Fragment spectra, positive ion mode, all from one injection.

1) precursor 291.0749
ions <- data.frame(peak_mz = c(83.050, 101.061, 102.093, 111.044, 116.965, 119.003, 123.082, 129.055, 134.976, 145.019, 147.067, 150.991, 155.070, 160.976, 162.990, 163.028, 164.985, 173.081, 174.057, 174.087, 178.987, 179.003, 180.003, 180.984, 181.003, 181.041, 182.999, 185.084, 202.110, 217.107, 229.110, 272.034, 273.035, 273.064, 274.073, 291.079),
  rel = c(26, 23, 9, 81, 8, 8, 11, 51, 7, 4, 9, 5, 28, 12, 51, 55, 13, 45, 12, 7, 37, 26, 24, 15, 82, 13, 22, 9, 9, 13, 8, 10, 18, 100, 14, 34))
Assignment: Precursor loses H2O to 273.064. Ranked ion formulas (unconfirmed): C9H15N4O5S+, score 0.26. Retention 114 s.

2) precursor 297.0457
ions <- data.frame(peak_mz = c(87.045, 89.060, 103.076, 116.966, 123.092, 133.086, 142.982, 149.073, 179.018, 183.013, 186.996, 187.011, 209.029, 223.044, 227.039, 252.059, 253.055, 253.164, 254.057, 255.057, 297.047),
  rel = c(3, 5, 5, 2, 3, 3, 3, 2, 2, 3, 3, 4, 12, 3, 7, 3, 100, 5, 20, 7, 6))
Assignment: Precursor loses CO2 to 253.055. Ranked ion formulas (unconfirmed): C12H14N2O3PS+, score 0.14. Retention 115 s.

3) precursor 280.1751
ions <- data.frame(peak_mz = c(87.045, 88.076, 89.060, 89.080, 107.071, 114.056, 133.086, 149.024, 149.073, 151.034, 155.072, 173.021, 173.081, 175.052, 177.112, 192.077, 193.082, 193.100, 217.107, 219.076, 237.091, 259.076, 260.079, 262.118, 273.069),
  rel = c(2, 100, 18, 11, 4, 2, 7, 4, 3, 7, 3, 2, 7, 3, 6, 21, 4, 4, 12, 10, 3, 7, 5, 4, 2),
  ann = c(NA, NA, "C4H9O2+", NA, NA, NA, NA, NA, NA, NA, NA, NA, NA, NA, "C8H17O4+", NA, NA, NA, "C10H17O5+ (loss of C2H9NO)", NA, NA, NA, NA, NA, NA))
Assignment: Ion formula probably C12H26NO6+. A better scan would help confirm this. Estimated probability 0.74. Retention 116 s.

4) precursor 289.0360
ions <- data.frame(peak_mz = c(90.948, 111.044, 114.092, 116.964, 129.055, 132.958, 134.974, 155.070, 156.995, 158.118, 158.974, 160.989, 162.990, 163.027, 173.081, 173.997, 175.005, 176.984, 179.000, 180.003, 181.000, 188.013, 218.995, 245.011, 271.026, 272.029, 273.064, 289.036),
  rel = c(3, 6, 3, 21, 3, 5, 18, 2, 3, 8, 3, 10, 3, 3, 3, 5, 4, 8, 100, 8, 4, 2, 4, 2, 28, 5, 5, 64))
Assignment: Likely metal adduct ion. Estimated probability 0.61. Retention 117 s.

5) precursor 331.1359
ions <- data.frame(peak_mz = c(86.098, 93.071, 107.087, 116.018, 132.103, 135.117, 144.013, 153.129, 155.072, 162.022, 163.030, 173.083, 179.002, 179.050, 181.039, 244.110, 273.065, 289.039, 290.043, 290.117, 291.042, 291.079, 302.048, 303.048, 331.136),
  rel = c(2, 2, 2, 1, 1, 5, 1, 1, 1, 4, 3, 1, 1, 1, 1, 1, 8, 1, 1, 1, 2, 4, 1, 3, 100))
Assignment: Low-mass fragments fit 107.087 C8H11+, 93.071 C7H9+, 86.098 C5H12N+. Retention 117 s.

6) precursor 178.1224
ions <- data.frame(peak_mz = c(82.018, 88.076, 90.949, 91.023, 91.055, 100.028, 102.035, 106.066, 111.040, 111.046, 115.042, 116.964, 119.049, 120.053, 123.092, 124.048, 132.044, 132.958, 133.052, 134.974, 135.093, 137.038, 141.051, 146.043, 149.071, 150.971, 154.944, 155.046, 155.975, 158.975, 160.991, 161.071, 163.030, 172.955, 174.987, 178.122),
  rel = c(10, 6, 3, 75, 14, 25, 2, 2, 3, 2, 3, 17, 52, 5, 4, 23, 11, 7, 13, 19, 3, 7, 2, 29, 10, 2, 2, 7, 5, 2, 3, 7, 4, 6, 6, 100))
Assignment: Ion formula C11H16NO+; adduct and structure open. A better scan would help confirm this. Some main peaks are unassigned, so the spectrum may be mixed. Retention 119 s.

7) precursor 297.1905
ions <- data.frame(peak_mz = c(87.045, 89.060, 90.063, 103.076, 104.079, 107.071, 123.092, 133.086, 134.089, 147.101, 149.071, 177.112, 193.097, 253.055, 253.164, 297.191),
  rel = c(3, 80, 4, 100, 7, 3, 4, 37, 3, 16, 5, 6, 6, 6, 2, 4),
  ann = c(NA, "C4H9O2+", NA, "C5H11O2+", NA, NA, NA, NA, NA, "C7H15O3+", NA, "C8H17O4+", NA, NA, NA, "C13H29O7+ (precursor)"))
Assignment: [M+H]+ of C13H28O7; a weak lead is hexaethylene glycol monomethyl ether, COCCOCCOCCOCCOCCOCCO or something close to it. Likely class: Organooxygen compounds. Estimated probability 0.52. Retention 121 s.
Candidates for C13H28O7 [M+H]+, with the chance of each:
  0.45 hexaethylene glycol monomethyl ether, COCCOCCOCCOCCOCCOCCO
  0.55 none of these

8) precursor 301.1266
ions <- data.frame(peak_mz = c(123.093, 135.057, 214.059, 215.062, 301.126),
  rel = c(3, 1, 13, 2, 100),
  ann = c("C7H11N2+", "C7H7N2O+", "C9H9N3NaO2+ (loss of C4H9NO)", NA, "C13H18N4NaO3+ (precursor)"))
Assignment: C13H18N4NaO3+; most likely C13H18N4O3 as [M+Na]+. No structure assigned. This ion alone may not settle the call. Estimated probability 0.79. Retention 122 s.

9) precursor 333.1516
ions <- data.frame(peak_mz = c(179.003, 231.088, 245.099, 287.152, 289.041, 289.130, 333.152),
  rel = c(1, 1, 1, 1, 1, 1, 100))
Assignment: Ion formula probably C13H26NaO8+. A better scan would help confirm this. Retention 123 s.

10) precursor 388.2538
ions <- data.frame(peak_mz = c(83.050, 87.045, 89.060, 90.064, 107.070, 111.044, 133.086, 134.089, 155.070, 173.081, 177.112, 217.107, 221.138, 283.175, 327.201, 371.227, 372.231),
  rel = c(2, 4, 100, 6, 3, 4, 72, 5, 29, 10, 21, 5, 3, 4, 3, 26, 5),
  ann = c(NA, "C4H7O2+", "C4H9O2+", NA, NA, "C6H7O2+", NA, NA, NA, NA, "C8H17O4+", NA, NA, NA, NA, "C16H35O9+ (loss of NH3)", NA))
Assignment: Tentatively Octaethylene glycol, OCCOCCOCCOCCOCCOCCOCCOCCO (C16H34O9, [M+NH4]+). Estimated probability 0.54. Retention 123 s.
Candidates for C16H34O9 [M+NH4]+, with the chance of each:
  0.54 Octaethylene glycol, OCCOCCOCCOCCOCCOCCOCCOCCO
  0.46 none of these

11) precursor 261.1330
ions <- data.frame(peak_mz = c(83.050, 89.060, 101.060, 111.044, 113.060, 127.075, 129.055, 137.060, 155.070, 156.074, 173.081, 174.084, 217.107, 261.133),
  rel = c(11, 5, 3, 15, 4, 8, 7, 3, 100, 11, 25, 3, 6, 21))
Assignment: Likely magnesium adduct ion: MgC12H19N3O2+. Estimated probability 0.65. Retention 124 s.

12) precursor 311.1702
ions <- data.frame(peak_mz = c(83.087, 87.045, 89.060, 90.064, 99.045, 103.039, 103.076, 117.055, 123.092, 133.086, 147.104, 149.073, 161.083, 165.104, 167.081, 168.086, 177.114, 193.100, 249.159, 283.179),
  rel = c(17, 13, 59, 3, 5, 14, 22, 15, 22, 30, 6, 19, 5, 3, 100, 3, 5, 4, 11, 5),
  ann = c("C6H11+", "C4H7O2+", "C4H9O2+", NA, "C5H7O2+", "C4H7O3+", "C5H11O2+", "C5H9O3+", NA, NA, "C7H15O3+", NA, "C7H13O4+", NA, NA, NA, "C8H17O4+", NA, NA, NA))
Assignment: Ion formula probably C13H27O8+. Estimated probability 0.69. Retention 124 s.

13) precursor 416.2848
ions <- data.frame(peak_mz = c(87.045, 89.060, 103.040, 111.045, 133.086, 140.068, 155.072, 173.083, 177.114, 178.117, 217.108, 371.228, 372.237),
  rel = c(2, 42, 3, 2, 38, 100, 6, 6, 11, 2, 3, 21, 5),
  ann = c(NA, "C4H9O2+", NA, NA, NA, NA, NA, NA, "C8H17O4+", NA, NA, "C16H35O9+ (loss of C2H7N)", NA))
Assignment: C18H42NO9+; most likely C18H38O9 as [M+NH4]+. No structure assigned. A better scan would help confirm this. Estimated probability 0.78. Retention 124 s.
Candidates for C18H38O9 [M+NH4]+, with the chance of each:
  0.30 3,6,9,12,15,18,21,24-octaoxahexacosan-1-ol, CCOCCOCCOCCOCCOCCOCCOCCOCCO
  0.70 none of these

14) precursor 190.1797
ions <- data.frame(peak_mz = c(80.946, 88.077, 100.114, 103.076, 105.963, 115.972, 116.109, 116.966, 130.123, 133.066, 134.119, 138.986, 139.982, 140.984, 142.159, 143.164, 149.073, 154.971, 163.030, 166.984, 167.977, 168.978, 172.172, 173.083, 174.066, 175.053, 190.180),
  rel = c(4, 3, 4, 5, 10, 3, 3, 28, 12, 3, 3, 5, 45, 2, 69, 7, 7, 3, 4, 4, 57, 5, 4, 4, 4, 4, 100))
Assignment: C10H24NO2+; most likely C10H23NO2 as [M+H]+. No structure assigned. Retention 125 s.

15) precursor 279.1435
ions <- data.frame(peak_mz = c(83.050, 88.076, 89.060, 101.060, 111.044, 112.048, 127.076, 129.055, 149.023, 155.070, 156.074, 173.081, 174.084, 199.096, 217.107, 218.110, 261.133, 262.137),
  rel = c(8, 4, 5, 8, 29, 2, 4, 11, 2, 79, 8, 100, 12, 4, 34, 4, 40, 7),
  ann = c("C5H7O+", NA, "C4H9O2+", "C5H9O2+", "C6H7O2+", NA, NA, "C6H9O3+", NA, NA, NA, NA, NA, NA, "C10H17O5+ (loss of C2H6O2)", NA, "C12H21O6+ (loss of H2O)", NA))
Assignment: [M+H]+ of C12H22O7; a weak lead is O=C(CCCCC(=O)OCCOCCO)OCCO or something close to it. Estimated probability 0.52. Retention 127 s.
Candidates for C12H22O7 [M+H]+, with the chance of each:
  0.27 O=C(CCCCC(=O)OCCOCCO)OCCO
  0.03 6-[2-[2-(2-hydroxyethoxy)ethoxy]ethoxy]-6-oxohexanoic acid, O=C(O)CCCCC(=O)OCCOCCOCCO
  0.70 none of these

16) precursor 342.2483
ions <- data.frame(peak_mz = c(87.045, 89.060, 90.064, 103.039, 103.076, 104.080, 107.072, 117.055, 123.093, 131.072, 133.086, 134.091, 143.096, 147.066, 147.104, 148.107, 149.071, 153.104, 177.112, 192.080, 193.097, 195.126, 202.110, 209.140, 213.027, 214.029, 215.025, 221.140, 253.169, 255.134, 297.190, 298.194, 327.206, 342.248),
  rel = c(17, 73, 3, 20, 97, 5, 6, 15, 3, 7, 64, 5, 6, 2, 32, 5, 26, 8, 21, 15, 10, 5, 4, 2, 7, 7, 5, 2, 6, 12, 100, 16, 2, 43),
  ann = c("C4H7O2+", "C4H9O2+", NA, "C4H7O3+", "C5H11O2+", NA, "C4H11O3+", "C5H9O3+", NA, "C6H11O3+", NA, NA, NA, NA, "C7H15O3+", NA, NA, NA, "C8H17O4+", NA, NA, NA, NA, NA, NA, NA, NA, NA, NA, NA, "C13H29O7+ (loss of C2H7N)", NA, NA, "C15H36NO7+ (precursor)"))
Assignment: C15H36NO7+; most likely C15H32O7 as [M+NH4]+. No structure assigned. A better scan would help confirm this. Estimated probability 0.72. Retention 128 s.

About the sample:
Species: Homo sapiens
MS platform: Q Exactive
Study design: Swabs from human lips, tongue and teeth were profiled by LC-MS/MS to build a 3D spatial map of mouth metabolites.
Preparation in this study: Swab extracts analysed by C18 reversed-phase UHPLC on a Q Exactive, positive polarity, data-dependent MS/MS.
Method: C18 RP-UHPLC, Q Exactive, positive mode
Material: mouth swab
Dataset: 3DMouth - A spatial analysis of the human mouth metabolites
